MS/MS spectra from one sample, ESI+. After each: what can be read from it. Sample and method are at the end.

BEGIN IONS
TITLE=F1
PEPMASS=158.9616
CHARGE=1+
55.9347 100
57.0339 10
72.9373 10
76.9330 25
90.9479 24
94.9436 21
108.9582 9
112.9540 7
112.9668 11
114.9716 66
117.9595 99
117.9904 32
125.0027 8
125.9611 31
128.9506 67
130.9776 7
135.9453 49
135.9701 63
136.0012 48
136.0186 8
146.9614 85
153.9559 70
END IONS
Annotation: Reads as inorganic or metal-containing ion. Observed at 2.9 min.

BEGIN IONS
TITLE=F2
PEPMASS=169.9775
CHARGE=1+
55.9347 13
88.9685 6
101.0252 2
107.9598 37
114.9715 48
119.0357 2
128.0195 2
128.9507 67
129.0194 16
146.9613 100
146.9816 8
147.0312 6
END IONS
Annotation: Reads as inorganic or metal-containing ion. Observed at 3.0 min.

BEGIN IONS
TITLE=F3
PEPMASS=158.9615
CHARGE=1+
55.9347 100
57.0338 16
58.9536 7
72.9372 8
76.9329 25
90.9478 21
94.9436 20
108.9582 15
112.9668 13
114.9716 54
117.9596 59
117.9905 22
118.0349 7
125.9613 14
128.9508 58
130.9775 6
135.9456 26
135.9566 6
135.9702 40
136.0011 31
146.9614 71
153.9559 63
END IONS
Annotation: Reads as inorganic or metal-containing ion. Observed at 3.7 min.

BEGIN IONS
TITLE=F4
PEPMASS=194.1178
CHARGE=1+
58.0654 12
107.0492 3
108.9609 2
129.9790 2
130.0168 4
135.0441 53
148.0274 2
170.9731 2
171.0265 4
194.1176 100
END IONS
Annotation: Likely formula C11H15NO2 ([M+H]+, ion C11H16NO2+). A better scan would help confirm this. Observed at 3.8 min.
Possible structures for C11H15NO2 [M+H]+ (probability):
2-phenyl-2-(propylamino)acetic acid, CCCNC(C(=O)O)c1ccccc1: 13%
2-phenyl-2-(trimethylazaniumyl)acetate, C[N+](C)(C)C(C(=O)[O-])c1ccccc1: 6%
other: 81%
Peak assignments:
58.0654 C3H8N+
107.0492 C7H7O+
135.0441 C8H7O2+
194.1176 C11H16NO2+ (precursor)

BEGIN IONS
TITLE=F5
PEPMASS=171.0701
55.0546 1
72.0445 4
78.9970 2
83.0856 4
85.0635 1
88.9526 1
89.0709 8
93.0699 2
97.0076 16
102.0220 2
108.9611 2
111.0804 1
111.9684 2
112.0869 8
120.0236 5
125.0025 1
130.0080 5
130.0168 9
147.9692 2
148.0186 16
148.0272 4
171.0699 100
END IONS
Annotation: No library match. Formula: undetermined. Small ions: 112.0869 C5H10N3+, 111.0804 C7H11O+, 93.0699 C7H9+, 83.0856 C6H11+, 55.0546 C4H7+. Observed at 3.8 min.

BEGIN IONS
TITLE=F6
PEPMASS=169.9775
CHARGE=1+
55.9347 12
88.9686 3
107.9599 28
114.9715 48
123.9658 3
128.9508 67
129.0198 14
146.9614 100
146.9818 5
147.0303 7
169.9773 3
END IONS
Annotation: Reads as inorganic or metal-containing ion. Observed at 3.9 min.

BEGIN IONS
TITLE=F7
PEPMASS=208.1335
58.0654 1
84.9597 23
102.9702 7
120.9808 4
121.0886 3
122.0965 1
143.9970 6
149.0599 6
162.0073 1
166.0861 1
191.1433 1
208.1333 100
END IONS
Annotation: Best ion formula, uncertain: C12H18NO2+. Observed at 4.2 min.

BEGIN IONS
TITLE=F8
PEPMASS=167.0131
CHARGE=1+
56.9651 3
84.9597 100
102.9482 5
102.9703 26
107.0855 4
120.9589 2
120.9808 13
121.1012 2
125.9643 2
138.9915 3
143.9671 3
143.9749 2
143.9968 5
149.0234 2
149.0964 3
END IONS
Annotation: Reads as inorganic or metal-containing ion. Observed at 4.3 min.

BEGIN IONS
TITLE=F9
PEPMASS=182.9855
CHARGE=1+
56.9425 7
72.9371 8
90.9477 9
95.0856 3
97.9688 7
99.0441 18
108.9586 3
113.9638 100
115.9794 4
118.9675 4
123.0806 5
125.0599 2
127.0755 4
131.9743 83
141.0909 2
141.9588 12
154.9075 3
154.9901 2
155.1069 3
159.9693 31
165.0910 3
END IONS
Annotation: Reads as inorganic or metal-containing ion. Observed at 4.5 min.

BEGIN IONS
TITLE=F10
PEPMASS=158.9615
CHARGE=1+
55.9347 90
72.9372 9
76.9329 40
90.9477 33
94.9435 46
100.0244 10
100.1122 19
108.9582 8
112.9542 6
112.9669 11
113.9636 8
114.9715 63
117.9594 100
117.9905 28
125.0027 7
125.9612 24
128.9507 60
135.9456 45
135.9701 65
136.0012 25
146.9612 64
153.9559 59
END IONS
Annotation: Reads as inorganic or metal-containing ion. Observed at 4.6 min.

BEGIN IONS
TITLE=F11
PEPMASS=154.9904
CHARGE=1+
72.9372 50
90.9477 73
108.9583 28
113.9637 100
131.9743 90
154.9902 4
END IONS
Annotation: Reads as inorganic or metal-containing ion. Observed at 4.7 min.

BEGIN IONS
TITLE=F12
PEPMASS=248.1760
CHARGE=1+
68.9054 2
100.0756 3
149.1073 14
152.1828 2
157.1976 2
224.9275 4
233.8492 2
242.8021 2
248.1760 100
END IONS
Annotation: Best ion formula, uncertain: C14H22N3O+. Observed at 4.8 min.
Peak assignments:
100.0756 C5H10NO+
149.1073 C9H13N2+
248.1760 C14H22N3O+ (precursor)

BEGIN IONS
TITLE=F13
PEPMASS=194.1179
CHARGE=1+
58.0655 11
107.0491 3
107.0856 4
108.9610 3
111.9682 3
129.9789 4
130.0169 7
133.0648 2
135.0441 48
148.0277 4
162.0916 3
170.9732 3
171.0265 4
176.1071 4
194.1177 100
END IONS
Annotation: Likely formula C11H16NO2 ([M]+, ion C11H16NO2+). Observed at 4.9 min.
Possible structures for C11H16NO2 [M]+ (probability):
(4-carboxyphenyl)methyl-trimethylazanium, C[N+](C)(C)Cc1ccc(C(=O)O)cc1: 52%
(3-carboxyphenyl)methyl-trimethylazanium, C[N+](C)(C)Cc1cccc(C(=O)O)c1: 6%
other: 42%
Peak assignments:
58.0655 C3H8N+
107.0491 C7H7O+
107.0856 C8H11+
135.0441 C8H7O2+
162.0916 C10H12NO+
176.1071 C11H14NO+
194.1177 C11H16NO2+ (precursor)

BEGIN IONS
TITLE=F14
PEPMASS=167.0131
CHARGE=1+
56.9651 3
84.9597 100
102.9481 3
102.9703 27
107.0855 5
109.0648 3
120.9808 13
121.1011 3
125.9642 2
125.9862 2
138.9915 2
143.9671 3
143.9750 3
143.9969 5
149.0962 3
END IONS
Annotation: Reads as inorganic or metal-containing ion. Observed at 4.9 min.

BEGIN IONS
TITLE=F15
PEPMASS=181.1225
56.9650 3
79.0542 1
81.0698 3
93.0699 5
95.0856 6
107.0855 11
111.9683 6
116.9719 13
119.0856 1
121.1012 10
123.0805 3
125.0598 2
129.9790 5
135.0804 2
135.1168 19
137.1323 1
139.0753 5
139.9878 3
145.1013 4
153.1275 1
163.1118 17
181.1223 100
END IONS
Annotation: Tentatively Dihydroactinidiolide, CC1(C)CCCC2(C)OC(=O)C=C12 (C11H16O2, [M+H]+). Class: Benzofurans. Observed at 5.0 min.
Possible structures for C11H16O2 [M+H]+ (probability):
Dihydroactinidiolide, CC1(C)CCCC2(C)OC(=O)C=C12: 67%
other: 33%
Peak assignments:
79.0542 C6H7+
81.0698 C6H9+
93.0699 C7H9+
95.0856 C7H11+
107.0855 C8H11+
119.0856 C9H11+
121.1012 C9H13+
123.0805 C8H11O+
125.0598 C7H9O2+
135.0804 C9H11O+
135.1168 C10H15+
137.1323 C10H17+
139.0753 C8H11O2+
145.1013 C11H13+
153.1275 C10H17O+
163.1118 C11H15O+
181.1223 C11H17O2+ (precursor)

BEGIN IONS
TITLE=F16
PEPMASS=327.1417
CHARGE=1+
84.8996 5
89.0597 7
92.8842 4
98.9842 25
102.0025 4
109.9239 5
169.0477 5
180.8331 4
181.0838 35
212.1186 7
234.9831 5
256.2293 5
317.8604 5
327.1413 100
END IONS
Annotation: Best ion formula, uncertain: C14H24NaO7+. Observed at 5.0 min.
Peak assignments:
89.0597 C4H9O2+
169.0477 C6H10NaO4+
181.0838 C8H14NaO3+
327.1413 C14H24NaO7+ (precursor)

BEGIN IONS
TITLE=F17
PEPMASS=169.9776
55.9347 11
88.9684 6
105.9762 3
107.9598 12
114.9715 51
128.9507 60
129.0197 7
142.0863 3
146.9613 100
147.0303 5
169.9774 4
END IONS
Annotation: Reads as inorganic or metal-containing ion. Observed at 5.1 min.

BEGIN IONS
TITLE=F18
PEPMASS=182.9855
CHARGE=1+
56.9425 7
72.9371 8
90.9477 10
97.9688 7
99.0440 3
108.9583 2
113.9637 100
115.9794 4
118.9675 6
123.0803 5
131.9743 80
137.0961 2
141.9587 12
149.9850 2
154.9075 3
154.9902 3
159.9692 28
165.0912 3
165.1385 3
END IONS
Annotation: Reads as inorganic or metal-containing ion. Observed at 5.2 min.

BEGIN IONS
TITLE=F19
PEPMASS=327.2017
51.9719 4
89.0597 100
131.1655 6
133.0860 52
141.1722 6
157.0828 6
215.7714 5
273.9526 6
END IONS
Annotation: Tentatively heptaethylene glycol, OCCOCCOCCOCCOCCOCCOCCO (C14H30O8, [M+H]+). Observed at 5.3 min.
Possible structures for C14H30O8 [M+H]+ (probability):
heptaethylene glycol, OCCOCCOCCOCCOCCOCCOCCO: 66%
other: 34%
Peak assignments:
89.0597 C4H9O2+
133.0860 C6H13O3+

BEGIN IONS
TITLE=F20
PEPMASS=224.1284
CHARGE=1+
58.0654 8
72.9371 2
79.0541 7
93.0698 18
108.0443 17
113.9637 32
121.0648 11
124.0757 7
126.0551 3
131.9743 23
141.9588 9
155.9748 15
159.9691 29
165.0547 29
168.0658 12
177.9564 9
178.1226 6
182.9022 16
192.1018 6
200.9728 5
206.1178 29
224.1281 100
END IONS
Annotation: Ion formula C12H18NO3+; adduct and structure open. Observed at 5.4 min.
Peak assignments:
58.0654 C3H8N+
79.0541 C6H7+
93.0698 C7H9+
108.0443 C6H6NO+
121.0648 C8H9O+
124.0757 C7H10NO+
126.0551 C6H8NO2+
165.0547 C9H9O3+
168.0658 C8H10NO3+
178.1226 C11H16NO+
192.1018 C11H14NO2+
206.1178 C12H16NO2+
224.1281 C12H18NO3+ (precursor)

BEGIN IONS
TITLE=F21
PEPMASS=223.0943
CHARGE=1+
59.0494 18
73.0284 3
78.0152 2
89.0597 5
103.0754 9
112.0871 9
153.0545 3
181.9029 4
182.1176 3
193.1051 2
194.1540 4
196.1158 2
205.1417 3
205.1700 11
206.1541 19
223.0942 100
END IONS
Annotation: Ion formula C10H16NaO4+; adduct and structure open. Another ion of the same compound would help confirm this. Observed at 5.5 min.

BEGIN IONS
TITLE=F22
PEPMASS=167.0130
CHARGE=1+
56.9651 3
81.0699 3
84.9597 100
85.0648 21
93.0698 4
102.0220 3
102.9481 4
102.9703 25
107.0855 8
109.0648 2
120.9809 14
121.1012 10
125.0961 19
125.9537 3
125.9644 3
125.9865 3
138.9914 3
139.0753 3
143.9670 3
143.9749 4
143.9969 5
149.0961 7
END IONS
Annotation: Reads as calcium adduct ion (CaC5H7N2O2+). Observed at 5.5 min.

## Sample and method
Listed for the study as a whole: Synechococcus, environmental samples
Mass spectrometer: Q Exactive
Preparation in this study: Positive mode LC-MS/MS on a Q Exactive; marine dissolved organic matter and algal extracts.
Method: positive mode MS/MS, Q Exactive
Title: DOM Interlab-LCMS 2021 - lab22
